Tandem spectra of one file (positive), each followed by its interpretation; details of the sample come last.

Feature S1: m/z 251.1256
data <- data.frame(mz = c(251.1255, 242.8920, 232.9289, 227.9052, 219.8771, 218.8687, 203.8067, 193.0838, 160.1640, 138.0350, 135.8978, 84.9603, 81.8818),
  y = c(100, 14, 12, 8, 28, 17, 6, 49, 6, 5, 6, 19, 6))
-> Best ion formula, uncertain: C12H20NaO4+. A better scan would help confirm this. RT = 2.0 min

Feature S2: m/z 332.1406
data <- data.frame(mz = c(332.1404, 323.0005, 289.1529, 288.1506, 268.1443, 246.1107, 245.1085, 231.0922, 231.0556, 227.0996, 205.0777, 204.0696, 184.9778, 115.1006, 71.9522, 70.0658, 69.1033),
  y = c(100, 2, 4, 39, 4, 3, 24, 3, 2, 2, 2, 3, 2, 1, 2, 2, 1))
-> C17H19FN3O3+; most likely C17H18FN3O3 as [M+H]+. No structure assigned. RT = 2.0 min

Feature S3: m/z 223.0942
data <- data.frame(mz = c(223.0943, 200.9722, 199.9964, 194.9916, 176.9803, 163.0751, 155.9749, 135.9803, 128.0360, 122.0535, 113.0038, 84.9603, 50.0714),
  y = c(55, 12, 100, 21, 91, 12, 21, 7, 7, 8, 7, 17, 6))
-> Best ion formula, uncertain: C10H16NaO4+. Much of the strong signal is not assigned to this ion. RT = 2.0 min

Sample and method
Acquired on: Q Exactive
Run type: blank
Method: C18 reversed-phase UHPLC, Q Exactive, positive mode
Title: Lab Serum Samples - No Phree Kit 020520
